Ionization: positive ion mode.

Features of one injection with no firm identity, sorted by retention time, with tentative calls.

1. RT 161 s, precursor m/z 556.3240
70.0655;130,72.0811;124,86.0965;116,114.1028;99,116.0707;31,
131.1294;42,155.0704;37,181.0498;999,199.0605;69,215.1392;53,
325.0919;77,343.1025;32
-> Likely formula C28H41N7O5 ([M+H]+, ion C28H42N7O5+). This scan alone may not settle the call.
Annotated peaks: 215.1392: C10H19N2O3+; 199.0605: C9H11O5+; 181.0498: C9H9O4+; 131.1294: C5H15N4+; 114.1028: C5H12N3+; 86.0965: C5H12N+; 72.0811: C4H10N+; 70.0655: C4H8N+

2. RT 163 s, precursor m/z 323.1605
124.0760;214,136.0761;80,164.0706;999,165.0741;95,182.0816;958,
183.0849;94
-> Tentative composition C16H23N2O5+.
Annotated peaks: 182.0816: C9H12NO3+; 164.0706: C9H10NO2+; 136.0761: C8H10NO+; 124.0760: C7H10NO+

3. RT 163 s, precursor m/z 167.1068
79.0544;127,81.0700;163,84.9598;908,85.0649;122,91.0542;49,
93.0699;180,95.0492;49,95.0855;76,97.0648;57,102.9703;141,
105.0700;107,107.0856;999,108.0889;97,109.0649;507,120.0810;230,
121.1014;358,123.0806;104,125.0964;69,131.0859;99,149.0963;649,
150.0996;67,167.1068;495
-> Neutral losses: H2O to 149.0963, CH2O2 to 121.1014, C2H4O2 to 107.0856. Fragments with one fitting formula: 149.0963 C10H13O+, 125.0964 C8H13O+, 123.0806 C8H11O+, 121.1014 C9H13+, 120.0810 C8H10N+, 109.0649 C7H9O+, 107.0856 C8H11+, 105.0700 C8H9+, 97.0648 C6H9O+, 95.0855 C7H11+, 93.0699 C7H9+, 85.0649 C5H9O+, 81.0700 C6H9+, 79.0544 C6H7+. Formula: undetermined. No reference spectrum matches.

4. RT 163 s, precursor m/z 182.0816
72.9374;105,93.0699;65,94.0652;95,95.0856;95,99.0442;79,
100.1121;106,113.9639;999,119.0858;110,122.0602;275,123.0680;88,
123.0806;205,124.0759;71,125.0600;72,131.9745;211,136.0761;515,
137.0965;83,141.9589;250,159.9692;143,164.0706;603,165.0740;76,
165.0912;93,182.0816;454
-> Likely formula C9H11NO3 ([M+H]+, ion C9H12NO3+).

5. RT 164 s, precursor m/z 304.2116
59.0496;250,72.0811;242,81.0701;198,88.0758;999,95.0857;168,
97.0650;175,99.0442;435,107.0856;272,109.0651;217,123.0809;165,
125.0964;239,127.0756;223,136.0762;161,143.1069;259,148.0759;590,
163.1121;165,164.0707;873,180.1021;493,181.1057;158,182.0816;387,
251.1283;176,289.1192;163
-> Tentative composition C15H30NO5+. This scan alone may not settle the call.
Annotated peaks: 164.0707: C9H10NO2+; 163.1121: C11H15O+; 143.1069: C8H15O2+; 127.0756: C7H11O2+; 125.0964: C8H13O+; 123.0809: C8H11O+; 109.0651: C7H9O+; 107.0856: C8H11+; 99.0442: C5H7O2+; 97.0650: C6H9O+; 95.0857: C7H11+; 81.0701: C6H9+; 59.0496: C3H7O+

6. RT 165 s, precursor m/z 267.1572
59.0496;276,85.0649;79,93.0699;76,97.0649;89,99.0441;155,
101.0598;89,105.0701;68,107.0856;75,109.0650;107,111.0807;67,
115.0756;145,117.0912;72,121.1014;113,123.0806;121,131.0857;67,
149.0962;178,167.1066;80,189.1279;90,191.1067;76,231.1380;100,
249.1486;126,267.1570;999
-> Tentative composition C13H24NaO4+. This scan alone may not settle the call.
Annotated peaks: 267.1570: precursor; 189.1279: C13H17O+ (loss of H7NaO3); 167.1066: C10H15O2+; 149.0962: C10H13O+; 131.0857: C10H11+; 123.0806: C8H11O+; 121.1014: C9H13+; 117.0912: C6H13O2+; 115.0756: C6H11O2+; 111.0807: C7H11O+; 109.0650: C7H9O+; 107.0856: C8H11+; 105.0701: C8H9+; 101.0598: C5H9O2+; 99.0441: C5H7O2+; 97.0649: C6H9O+; 93.0699: C7H9+; 85.0649: C5H9O+; 59.0496: C3H7O+

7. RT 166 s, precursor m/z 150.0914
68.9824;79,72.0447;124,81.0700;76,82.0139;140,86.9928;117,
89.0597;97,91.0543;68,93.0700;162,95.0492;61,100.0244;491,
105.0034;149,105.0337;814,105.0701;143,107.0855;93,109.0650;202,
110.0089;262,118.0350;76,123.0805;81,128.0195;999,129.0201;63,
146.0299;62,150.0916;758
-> Ion formula C9H12NO+; adduct and structure open.

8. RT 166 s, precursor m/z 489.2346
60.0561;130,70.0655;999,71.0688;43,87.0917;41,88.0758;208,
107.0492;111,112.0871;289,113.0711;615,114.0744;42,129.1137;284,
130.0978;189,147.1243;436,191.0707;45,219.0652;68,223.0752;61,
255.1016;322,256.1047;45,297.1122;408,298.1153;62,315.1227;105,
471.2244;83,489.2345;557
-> Likely formula C24H32N4O7 ([M+H]+, ion C24H33N4O7+).
Annotated peaks: 489.2345: precursor; 471.2244: C24H31N4O6+ (loss of H2O); 315.1227: C18H19O5+; 297.1122: C18H17O4+; 255.1016: C16H15O3+; 223.0752: C15H11O2+; 219.0652: C12H11O4+; 191.0707: C11H11O3+; 147.1243: C5H15N4O+; 130.0978: C5H12N3O+; 129.1137: C5H13N4+; 113.0711: C5H9N2O+; 112.0871: C5H10N3+; 107.0492: C7H7O+; 88.0758: C4H10NO+; 87.0917: C4H11N2+; 70.0655: C4H8N+

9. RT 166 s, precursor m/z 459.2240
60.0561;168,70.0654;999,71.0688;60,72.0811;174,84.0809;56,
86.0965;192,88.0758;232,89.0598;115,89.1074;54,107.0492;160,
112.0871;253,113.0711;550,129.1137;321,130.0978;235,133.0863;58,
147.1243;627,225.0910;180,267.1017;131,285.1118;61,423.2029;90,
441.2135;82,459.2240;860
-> Likely formula C23H30N4O6 ([M+H]+, ion C23H31N4O6+). This scan alone may not settle the call.
Annotated peaks: 459.2240: precursor; 441.2135: C23H29N4O5+ (loss of H2O); 423.2029: C23H27N4O4+ (loss of 2 H2O); 285.1118: C17H17O4+; 267.1017: C17H15O3+; 225.0910: C15H13O2+; 147.1243: C5H15N4O+; 130.0978: C5H12N3O+; 129.1137: C5H13N4+; 113.0711: C5H9N2O+; 112.0871: C5H10N3+; 107.0492: C7H7O+; 89.1074: C4H13N2+; 88.0758: C4H10NO+; 86.0965: C5H12N+; 84.0809: C5H10N+; 72.0811: C4H10N+; 70.0654: C4H8N+

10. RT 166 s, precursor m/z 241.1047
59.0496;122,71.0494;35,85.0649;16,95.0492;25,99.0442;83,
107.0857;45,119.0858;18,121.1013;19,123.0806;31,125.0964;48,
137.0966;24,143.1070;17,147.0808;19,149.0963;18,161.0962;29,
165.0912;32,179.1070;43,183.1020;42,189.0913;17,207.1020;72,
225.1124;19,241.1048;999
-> Tentative composition C10H18NaO5+.
Annotated peaks: 241.1048: precursor; 183.1020: C10H15O3+ (loss of H3NaO2); 165.0912: C10H13O2+ (loss of H5NaO3); 149.0963: C10H13O+ (loss of H5NaO4); 147.0808: C10H11O+ (loss of H7NaO4); 143.1070: C8H15O2+ (loss of C2H3NaO3); 137.0966: C9H13O+; 125.0964: C8H13O+; 123.0806: C8H11O+; 121.1013: C9H13+; 119.0858: C9H11+; 107.0857: C8H11+; 99.0442: C5H7O2+; 95.0492: C6H7O+; 85.0649: C5H9O+; 71.0494: C4H7O+; 59.0496: C3H7O+

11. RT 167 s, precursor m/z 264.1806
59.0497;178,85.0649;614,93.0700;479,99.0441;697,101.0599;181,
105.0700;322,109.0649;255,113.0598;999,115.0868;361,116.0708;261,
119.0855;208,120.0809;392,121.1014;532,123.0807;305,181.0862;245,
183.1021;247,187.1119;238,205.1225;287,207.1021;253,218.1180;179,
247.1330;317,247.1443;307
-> Tentative composition C12H26NO5+. This scan alone may not settle the call.
Annotated peaks: 183.1021: C10H15O3+ (loss of C2H11NO2); 123.0807: C8H11O+; 121.1014: C9H13+; 119.0855: C9H11+; 113.0598: C6H9O2+; 109.0649: C7H9O+; 105.0700: C8H9+; 101.0599: C5H9O2+; 99.0441: C5H7O2+; 93.0700: C7H9+; 85.0649: C5H9O+; 59.0497: C3H7O+

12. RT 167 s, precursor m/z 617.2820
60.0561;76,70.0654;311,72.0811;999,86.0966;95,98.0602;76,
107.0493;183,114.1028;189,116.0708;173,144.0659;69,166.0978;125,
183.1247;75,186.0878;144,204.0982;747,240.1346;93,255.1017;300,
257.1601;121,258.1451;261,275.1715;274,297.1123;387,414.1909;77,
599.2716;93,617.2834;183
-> Fragments with one fitting formula: 166.0978 C8H12N3O+, 144.0659 C6H10NO3+, 116.0708 C5H10NO2+, 114.1028 C5H12N3+, 107.0493 C7H7O+, 98.0602 C5H8NO+, 86.0966 C5H12N+, 72.0811 C4H10N+, 70.0654 C4H8N+. Formula candidates: C30H41N4O10+ (96% of fragment height). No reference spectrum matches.

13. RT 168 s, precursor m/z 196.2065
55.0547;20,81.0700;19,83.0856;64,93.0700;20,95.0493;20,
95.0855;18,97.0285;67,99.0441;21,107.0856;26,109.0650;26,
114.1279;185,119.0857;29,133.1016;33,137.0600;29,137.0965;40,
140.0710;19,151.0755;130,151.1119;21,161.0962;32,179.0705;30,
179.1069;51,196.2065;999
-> [M+H]+ of C13H25N, probably N,N-Dicyclohexylmethylamine, CN(C1CCCCC1)C1CCCCC1.

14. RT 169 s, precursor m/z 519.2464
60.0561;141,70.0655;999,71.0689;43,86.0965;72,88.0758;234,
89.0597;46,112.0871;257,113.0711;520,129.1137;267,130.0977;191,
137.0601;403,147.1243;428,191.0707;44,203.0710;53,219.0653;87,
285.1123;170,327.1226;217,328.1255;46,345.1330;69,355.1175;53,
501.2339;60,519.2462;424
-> Fragments with one fitting formula: 147.1243 C5H15N4O+, 137.0601 C8H9O2+, 130.0977 C5H12N3O+, 129.1137 C5H13N4+, 113.0711 C5H9N2O+, 112.0871 C5H10N3+, 88.0758 C4H10NO+, 86.0965 C5H12N+, 70.0655 C4H8N+. Formula: undetermined. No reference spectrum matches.

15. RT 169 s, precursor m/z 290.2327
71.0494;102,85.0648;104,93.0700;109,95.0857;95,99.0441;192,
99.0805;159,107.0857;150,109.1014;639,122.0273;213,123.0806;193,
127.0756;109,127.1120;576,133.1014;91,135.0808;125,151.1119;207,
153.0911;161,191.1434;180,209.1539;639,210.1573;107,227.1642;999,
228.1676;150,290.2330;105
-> Likely formula C15H28O4 ([M+NH4]+, ion C15H32NO4+).
Annotated peaks: 290.2330: precursor; 227.1642: C13H23O3+ (loss of C2H9NO); 209.1539: C13H21O2+ (loss of C2H11NO2); 191.1434: C13H19O+ (loss of C2H13NO3); 153.0911: C9H13O2+; 151.1119: C10H15O+; 135.0808: C9H11O+; 133.1014: C10H13+; 127.1120: C8H15O+; 127.0756: C7H11O2+; 123.0806: C8H11O+; 109.1014: C8H13+; 107.0857: C8H11+; 99.0805: C6H11O+; 99.0441: C5H7O2+; 95.0857: C7H11+; 93.0700: C7H9+; 85.0648: C5H9O+; 71.0494: C4H7O+
